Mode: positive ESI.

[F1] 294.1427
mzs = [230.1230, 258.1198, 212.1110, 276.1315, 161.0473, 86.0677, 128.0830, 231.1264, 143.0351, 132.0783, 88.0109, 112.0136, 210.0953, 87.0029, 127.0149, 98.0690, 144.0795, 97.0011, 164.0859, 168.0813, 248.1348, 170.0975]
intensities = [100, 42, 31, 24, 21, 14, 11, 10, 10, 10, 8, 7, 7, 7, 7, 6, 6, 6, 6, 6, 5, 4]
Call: Precursor loses H2O to 276.1315, 2 H2O to 258.1198. Retention time: 0.4 min.

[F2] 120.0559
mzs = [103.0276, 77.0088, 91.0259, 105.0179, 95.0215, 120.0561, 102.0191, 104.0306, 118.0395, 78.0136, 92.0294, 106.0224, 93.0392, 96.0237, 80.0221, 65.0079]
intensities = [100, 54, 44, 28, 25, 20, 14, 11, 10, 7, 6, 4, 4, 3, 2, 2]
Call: By mass alone: 118.0395 C6H4N3+. Retention time: 0.5 min.

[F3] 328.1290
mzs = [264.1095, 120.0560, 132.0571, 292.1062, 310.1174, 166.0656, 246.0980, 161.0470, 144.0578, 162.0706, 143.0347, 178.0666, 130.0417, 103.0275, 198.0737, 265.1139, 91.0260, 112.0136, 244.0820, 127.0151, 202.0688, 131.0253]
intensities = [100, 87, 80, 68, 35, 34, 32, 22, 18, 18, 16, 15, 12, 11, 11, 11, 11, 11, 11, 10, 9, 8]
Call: Precursor loses H2O to 310.1174, 2 H2O to 292.1062. Retention time: 0.5 min.

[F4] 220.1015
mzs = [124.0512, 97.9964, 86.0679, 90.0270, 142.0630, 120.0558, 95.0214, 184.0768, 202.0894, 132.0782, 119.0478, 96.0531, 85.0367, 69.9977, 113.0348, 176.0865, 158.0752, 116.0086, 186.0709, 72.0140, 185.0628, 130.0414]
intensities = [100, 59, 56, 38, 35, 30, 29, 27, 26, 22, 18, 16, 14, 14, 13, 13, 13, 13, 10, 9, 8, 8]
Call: Precursor loses H2O to 202.0894. Retention time: 0.6 min.

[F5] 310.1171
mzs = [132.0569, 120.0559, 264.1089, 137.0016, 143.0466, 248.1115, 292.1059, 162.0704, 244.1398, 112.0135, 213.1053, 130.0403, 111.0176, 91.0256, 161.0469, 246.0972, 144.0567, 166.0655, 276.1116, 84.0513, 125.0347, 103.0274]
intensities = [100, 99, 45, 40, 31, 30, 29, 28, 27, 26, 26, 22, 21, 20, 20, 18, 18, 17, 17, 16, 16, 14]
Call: Precursor loses H2O to 292.1059. By mass alone: 125.0347 C5H5N2O2+. Retention time: 0.6 min.

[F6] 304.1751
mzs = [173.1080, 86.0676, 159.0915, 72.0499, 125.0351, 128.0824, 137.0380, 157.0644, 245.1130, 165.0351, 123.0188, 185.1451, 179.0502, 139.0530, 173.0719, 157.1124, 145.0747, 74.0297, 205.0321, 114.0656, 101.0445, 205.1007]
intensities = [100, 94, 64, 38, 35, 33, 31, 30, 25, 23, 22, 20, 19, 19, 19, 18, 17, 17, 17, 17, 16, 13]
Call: By mass alone: 159.0915 C10H11N2+, 123.0188 C5H3N2O2+, 114.0656 C4H8N3O+. Retention time: 0.9 min.

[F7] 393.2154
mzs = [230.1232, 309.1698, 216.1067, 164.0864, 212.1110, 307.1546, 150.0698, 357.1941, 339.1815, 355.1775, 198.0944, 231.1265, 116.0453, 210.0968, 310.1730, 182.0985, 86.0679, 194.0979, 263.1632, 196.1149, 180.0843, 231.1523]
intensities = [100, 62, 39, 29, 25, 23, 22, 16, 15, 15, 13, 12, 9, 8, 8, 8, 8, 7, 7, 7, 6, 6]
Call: Precursor loses 2 H2O to 357.1941, 3 H2O to 339.1815. Retention time: 1.1 min.

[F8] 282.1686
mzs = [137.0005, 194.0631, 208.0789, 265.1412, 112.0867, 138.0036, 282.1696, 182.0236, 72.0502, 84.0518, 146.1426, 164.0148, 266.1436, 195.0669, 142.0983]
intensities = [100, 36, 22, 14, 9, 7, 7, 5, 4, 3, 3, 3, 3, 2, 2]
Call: Precursor loses NH3 to 265.1412. By mass alone: 112.0867 C5H10N3+. Retention time: 1.3 min.

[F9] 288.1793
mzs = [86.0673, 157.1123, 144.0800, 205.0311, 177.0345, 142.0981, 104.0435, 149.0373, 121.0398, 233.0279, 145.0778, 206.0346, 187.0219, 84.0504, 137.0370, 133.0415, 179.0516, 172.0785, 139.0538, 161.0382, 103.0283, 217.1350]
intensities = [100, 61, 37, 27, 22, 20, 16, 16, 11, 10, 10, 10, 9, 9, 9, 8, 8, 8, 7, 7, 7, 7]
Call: No annotation. Retention time: 1.6 min.

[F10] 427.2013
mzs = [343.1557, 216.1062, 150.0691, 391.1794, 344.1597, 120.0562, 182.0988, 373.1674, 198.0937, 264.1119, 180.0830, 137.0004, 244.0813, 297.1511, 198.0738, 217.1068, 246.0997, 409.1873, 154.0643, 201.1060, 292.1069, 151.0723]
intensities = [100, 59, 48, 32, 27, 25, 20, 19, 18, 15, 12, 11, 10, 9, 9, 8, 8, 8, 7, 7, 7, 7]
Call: Precursor loses 2 H2O to 391.1794, 3 H2O to 373.1674. Retention time: 1.6 min.

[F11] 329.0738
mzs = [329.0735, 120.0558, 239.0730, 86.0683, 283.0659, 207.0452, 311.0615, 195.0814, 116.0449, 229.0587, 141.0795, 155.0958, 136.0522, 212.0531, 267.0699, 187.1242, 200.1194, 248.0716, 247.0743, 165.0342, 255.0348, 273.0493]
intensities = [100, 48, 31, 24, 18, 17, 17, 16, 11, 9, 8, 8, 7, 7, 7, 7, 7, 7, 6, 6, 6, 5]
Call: Precursor loses H2O to 311.0615. Retention time: 1.6 min.

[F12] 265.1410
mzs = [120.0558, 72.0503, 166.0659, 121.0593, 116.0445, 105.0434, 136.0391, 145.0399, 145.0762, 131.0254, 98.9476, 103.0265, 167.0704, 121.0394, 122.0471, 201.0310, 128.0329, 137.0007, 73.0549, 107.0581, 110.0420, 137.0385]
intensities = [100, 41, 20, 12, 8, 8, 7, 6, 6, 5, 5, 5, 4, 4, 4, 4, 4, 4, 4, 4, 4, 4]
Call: By mass alone: 145.0762 C9H9N2+. Retention time: 1.9 min.

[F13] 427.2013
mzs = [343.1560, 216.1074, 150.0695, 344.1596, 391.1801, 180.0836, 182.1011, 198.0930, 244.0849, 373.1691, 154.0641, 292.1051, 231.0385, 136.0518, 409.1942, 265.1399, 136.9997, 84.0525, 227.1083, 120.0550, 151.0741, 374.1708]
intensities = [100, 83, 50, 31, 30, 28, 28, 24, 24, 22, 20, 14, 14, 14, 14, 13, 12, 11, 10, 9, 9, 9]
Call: Precursor loses 2 H2O to 391.1801, 3 H2O to 373.1691. By mass alone: 120.0550 C6H6N3+. Retention time: 2.0 min.

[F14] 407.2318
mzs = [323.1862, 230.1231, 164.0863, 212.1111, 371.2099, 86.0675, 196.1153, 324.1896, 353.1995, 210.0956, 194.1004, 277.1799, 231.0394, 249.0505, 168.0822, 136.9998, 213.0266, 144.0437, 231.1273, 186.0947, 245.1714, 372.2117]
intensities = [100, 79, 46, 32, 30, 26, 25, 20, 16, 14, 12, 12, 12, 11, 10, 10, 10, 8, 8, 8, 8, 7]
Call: Precursor loses 2 H2O to 371.2099, 3 H2O to 353.1995. Retention time: 2.3 min.

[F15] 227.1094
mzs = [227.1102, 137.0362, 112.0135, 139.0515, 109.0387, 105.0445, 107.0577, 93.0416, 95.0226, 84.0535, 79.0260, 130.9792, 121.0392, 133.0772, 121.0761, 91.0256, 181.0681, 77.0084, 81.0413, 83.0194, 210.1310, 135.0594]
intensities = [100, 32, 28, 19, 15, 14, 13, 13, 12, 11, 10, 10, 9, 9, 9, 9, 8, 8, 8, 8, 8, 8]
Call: Precursor loses C2H6O to 181.0681. Retention time: 2.3 min.

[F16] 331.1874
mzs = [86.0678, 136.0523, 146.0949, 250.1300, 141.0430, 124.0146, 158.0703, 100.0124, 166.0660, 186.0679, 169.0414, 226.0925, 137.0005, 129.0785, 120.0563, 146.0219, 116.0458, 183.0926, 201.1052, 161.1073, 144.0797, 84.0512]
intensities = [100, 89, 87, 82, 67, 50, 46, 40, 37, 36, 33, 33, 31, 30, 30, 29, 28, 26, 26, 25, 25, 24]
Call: By mass alone: 161.1073 C10H13N2+. Retention time: 2.4 min.

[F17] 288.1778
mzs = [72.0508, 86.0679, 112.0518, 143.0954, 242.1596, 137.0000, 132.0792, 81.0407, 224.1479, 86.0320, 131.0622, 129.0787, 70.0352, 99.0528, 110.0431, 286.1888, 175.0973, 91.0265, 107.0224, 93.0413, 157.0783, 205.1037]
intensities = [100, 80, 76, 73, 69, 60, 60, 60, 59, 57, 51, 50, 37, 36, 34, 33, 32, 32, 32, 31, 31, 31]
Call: Unassigned. Retention time: 2.4 min.

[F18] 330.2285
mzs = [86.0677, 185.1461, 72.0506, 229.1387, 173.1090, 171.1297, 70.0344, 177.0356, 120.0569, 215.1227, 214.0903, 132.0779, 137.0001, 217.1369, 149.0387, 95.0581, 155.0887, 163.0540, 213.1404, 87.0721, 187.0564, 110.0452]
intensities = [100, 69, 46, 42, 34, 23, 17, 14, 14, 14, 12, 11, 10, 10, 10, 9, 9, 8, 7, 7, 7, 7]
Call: Best ion formula, uncertain: C17H32NO5+. This scan alone may not settle the call. Much of the strong signal is not assigned to this ion. Retention time: 2.7 min.

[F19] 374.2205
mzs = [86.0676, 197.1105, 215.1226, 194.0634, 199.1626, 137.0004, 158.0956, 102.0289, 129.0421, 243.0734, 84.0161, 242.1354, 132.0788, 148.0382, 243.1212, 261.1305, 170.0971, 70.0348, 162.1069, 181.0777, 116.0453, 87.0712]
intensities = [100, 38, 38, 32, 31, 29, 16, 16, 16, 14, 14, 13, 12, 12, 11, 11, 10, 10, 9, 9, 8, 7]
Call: By mass alone: 170.0971 C12H12N+, 158.0956 C11H12N+. Retention time: 2.7 min.

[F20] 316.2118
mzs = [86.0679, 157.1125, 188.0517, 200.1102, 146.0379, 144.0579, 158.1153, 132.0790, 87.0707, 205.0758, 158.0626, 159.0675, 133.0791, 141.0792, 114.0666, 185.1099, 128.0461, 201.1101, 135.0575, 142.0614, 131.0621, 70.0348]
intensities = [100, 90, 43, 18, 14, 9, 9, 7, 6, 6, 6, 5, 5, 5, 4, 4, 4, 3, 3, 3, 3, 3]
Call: Best ion formula, uncertain: C16H30NO5+. This scan alone may not settle the call. Much of the strong signal is not assigned to this ion. Retention time: 2.7 min.

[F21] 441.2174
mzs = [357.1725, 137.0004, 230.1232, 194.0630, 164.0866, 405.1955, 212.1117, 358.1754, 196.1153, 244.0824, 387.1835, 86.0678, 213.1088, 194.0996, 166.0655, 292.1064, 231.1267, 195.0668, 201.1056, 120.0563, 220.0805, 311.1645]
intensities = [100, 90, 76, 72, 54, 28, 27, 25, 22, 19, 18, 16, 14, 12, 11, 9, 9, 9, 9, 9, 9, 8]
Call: Precursor loses 2 H2O to 405.1955, 3 H2O to 387.1835. Retention time: 2.7 min.

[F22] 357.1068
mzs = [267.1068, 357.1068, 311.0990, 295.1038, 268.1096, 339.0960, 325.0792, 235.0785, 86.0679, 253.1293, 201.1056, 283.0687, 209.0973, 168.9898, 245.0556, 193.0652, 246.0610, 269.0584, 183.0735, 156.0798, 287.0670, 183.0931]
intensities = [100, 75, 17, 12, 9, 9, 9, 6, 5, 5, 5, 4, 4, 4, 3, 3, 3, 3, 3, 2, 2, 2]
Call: Tentative formulas, best first: C16H16F3N2O4+ (score 0.43, explains 77%). Retention time: 2.8 min.

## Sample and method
Source: Ramaria formosa
Mass spectrometer: impact HD
Study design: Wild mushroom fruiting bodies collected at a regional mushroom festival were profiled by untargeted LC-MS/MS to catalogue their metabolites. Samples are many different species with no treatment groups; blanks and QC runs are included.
Material: mushroom fruiting body tissue
Setting: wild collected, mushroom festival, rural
Extract: methanol
Data set: Mount Pisgah Mushrooms 2019 Samples
